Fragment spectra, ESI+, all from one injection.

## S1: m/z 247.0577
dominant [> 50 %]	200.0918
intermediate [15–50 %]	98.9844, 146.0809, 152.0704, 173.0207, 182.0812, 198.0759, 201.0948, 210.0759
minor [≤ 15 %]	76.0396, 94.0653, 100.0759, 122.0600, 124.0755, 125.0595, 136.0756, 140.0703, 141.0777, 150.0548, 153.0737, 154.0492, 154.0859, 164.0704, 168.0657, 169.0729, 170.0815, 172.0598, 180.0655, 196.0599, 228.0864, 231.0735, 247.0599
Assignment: The ion is C6H16O8P+. A better scan would help confirm this. Retention 111 s.

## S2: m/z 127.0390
dominant [> 50 %]	81.0339 [C5H5O+ (CH2O2 lost)], 109.1014
intermediate [15–50 %]	67.0549, 69.0704, 71.0496 [C4H7O+ (C2O2 lost)], 81.0703, 85.0651, 109.0285 [C6H5O2+ (H2O lost)]
minor [≤ 15 %]	53.0393 [C4H5+ (C2H2O3 lost)], 55.0549 [C4H7+ (C2O3 lost)], 57.0342 [C3H5O+ (C3H2O2 lost)], 57.0704, 63.0329, 83.0861, 96.0190, 99.0446 [C5H7O2+ (CO lost)], 109.0050, 109.0650, 127.0387 [precursor]
Assignment: Tentative composition C6H7O3+. Retention 113 s.

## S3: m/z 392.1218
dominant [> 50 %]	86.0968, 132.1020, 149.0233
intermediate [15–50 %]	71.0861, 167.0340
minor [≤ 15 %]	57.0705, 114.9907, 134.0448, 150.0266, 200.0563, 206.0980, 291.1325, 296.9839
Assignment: Ranked ion formulas (unconfirmed): C12H26NO11S+ (91% of fragment height). Low-mass fragments fit 132.1020 C6H14NO2+, 86.0968 C5H12N+, 71.0861 C5H11+, 57.0705 C4H9+. Retention 113 s.

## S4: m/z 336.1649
dominant [> 50 %]	86.0967 [C5H12N+], 132.1019 [C6H14NO2+]
minor [≤ 15 %]	56.0501, 57.9554, 75.0448 [C3H7O2+], 76.0398 [C2H6NO2+], 93.0549 [C3H9O3+], 150.8452, 191.0030, 336.1636 [precursor]
Assignment: Tentative composition C14H26NO8+. Another ion of the same compound would help confirm this. Retention 118 s.

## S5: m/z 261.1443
dominant [> 50 %]	81.0339 [C5H5O+], 86.0967 [C5H12N+], 109.0286 [C6H5O2+], 132.1020 [C6H14NO2+]
intermediate [15–50 %]	98.9842, 132.0654 [C5H10NO3+]
minor [≤ 15 %]	59.9030, 69.0337 [C4H5O+], 86.0605 [C4H8NO+], 87.0995, 99.0445 [C5H7O2+], 110.0322, 127.0389 [C6H7O3+], 163.0599 [C6H11O5+ (C5H10N2 lost)], 181.0707
Assignment: Ion C11H21N2O5+, likely [M+H]+ of C11H20N2O5; structure open. Likely class: Carboxylic acids and derivatives. Retention 118 s.

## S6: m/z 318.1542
dominant [> 50 %]	86.0968 [C5H12N+], 132.1019 [C6H14NO2+]
intermediate [15–50 %]	57.0341 [C3H5O+], 75.0444 [C3H7O2+], 93.0548 [C3H9O3+]
minor [≤ 15 %]	61.0349, 69.9837, 84.0083 [C3H2NO2+], 87.1000, 107.0397, 109.0285 [C6H5O2+], 112.8487, 127.0393 [C6H7O3+], 190.9000, 191.0007, 236.0263
Assignment: Tentative composition C14H24NO7+. A better scan would help confirm this. Retention 118 s.

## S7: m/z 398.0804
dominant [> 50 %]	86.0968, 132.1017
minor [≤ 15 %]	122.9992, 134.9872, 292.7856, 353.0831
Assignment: Low-mass fragments fit 132.1017 C6H14NO2+, 86.0968 C5H12N+. Retention 118 s.

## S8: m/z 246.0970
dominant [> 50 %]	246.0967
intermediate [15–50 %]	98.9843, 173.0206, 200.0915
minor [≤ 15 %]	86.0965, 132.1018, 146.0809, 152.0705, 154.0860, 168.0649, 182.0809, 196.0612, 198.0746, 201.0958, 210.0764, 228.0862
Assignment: Ion C10H16NO6+, likely [M+H]+ of C10H15NO6; structure open. Retention 122 s.

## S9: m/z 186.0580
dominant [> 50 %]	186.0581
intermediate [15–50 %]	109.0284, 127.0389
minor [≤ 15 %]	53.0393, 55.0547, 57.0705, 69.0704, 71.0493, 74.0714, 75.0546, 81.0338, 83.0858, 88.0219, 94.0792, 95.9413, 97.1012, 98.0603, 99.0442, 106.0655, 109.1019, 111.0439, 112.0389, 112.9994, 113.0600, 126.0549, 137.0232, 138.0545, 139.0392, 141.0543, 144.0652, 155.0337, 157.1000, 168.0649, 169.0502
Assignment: Neutral losses: CH4S to 138.0545. Low-mass fragments fit 126.0549 C6H8NO2+, 113.0600 C6H9O2+, 111.0439 C6H7O2+, 109.0284 C6H5O2+, 106.0655 C7H8N+, 99.0442 C5H7O2+, 83.0858 C6H11+, 81.0338 C5H5O+, 71.0493 C4H7O+, 69.0704 C5H9+, 57.0705 C4H9+, 55.0547 C4H7+. Retention 123 s.

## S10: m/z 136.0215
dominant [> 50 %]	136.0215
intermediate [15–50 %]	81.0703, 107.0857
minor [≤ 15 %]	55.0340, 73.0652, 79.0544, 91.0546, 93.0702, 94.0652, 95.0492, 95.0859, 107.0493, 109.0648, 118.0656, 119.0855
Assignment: Tentative composition C7H6NS+. The call may need more than this one scan. Retention 123 s.

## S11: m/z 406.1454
dominant [> 50 %]	148.0605 [C5H10NO4+]
intermediate [15–50 %]	130.0499 [C5H8NO3+], 214.0709 [C9H12NO5+], 277.1030 [C10H17N2O7+], 406.1458 [precursor]
minor [≤ 15 %]	84.0447 [C4H6NO+], 102.0552 [C4H8NO2+], 149.0647, 168.0656 [C8H10NO3+], 196.0609, 241.0809, 242.0660, 259.0920 [C10H15N2O6+], 260.0766 [C10H14NO7+], 278.1054, 343.1148
Assignment: [M+H]+ of C15H23N3O10; best candidate, uncertain: H-gamma-Glu-gamma-Glu-Glu-OH, NC(CCC(=O)NC(CCC(=O)NC(CCC(=O)O)C(=O)O)C(=O)O)C(=O)O. Likely class: Carboxylic acids and derivatives. Retention 128 s.
Ranked candidates for C15H23N3O10 [M+H]+: H-gamma-Glu-gamma-Glu-Glu-OH, NC(CCC(=O)NC(CCC(=O)NC(CCC(=O)O)C(=O)O)C(=O)O)C(=O)O, p=0.56 | H-Glu-Glu-Glu-OH, NC(CCC(=O)O)C(=O)NC(CCC(=O)O)C(=O)NC(CCC(=O)O)C(=O)O, p=0.06 | NC(CCC(=O)NC(CCC(=O)O)C(=O)NC(CCC(=O)O)C(=O)O)C(=O)O, p=0.05 | NC(CCC(=O)O)C(=O)NC(CCC(=O)NC(CCC(=O)O)C(=O)O)C(=O)O, p=0.03 | none of these, p=0.30

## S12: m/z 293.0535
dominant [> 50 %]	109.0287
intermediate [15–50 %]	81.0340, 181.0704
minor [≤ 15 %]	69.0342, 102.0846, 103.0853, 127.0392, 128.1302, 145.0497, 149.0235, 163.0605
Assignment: Ranked ion formulas (unconfirmed): C9H14N2O7P+ (84% of fragment height); C10H14ClN2O6+ (84% of fragment height). If right, neutral C9H13N2O7P, [M+H]+. If C9H14N2O7P+: main product ions: 149.0235 C8H5O3+, 145.0497 C6H9O4+, 127.0392 C6H7O3+, 109.0287 C6H5O2+, 81.0340 C5H5O+, 69.0342 C4H5O+. Retention 132 s.

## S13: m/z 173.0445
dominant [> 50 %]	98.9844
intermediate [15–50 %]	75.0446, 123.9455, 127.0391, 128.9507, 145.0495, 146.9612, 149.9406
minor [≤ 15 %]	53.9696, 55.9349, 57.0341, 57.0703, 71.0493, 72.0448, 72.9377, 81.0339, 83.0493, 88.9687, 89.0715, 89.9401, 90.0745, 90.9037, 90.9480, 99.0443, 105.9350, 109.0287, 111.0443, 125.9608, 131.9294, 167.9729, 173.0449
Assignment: Tentative composition C7H9O5+. The call may need more than this one scan. Much of the strong signal is not assigned to this ion. Retention 132 s.

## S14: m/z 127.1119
dominant [> 50 %]	81.0338, 109.1013 [C8H13+ (H2O lost)]
intermediate [15–50 %]	67.0546 [C5H7+ (C3H8O lost)], 69.0702 [C5H9+ (C3H6O lost)], 71.0494 [C4H7O+ (C4H8 lost)], 81.0702 [C6H9+ (C2H6O lost)], 85.0654 [C5H9O+ (C3H6 lost)], 109.0285
minor [≤ 15 %]	53.0391 [C4H5+ (C4H10O lost)], 55.0547 [C4H7+ (C4H8O lost)], 55.9349, 57.0340 [C3H5O+ (C5H10 lost)], 57.0704 [C4H9+ (C4H6O lost)], 60.0560, 69.0341 [C4H5O+ (C4H10 lost)], 79.0545 [C6H7+ (C2H8O lost)], 83.0859 [C6H11+ (C2H4O lost)], 99.0446, 109.0651, 127.1116 [precursor]
Assignment: Ion C8H15O+, likely [M+H]+ of C8H14O; structure open. Retention 133 s.

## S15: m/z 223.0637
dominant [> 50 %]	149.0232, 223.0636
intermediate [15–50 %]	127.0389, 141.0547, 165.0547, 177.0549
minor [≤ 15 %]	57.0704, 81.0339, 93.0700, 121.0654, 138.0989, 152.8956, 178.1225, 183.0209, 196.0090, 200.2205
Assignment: Likely calcium adduct ion: CaC10H15O3+. A better scan would help confirm this. Retention 135 s.

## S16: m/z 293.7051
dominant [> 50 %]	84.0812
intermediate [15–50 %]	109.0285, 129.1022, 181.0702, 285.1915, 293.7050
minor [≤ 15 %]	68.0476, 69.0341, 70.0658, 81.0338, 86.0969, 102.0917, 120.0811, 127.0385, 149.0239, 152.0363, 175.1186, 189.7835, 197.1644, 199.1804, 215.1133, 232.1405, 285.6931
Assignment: Low-mass fragments fit 86.0969 C5H12N+, 84.0812 C5H10N+, 81.0338 C5H5O+, 69.0341 C4H5O+. Retention 136 s.

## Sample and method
Organism or sample type: Pavona decussata
Acquired on: ThermoTM Q-ExactiveTM mass spectrometer
Preparation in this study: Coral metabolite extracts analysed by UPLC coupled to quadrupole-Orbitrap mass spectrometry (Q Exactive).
Sample metadata: material: coral
Dataset: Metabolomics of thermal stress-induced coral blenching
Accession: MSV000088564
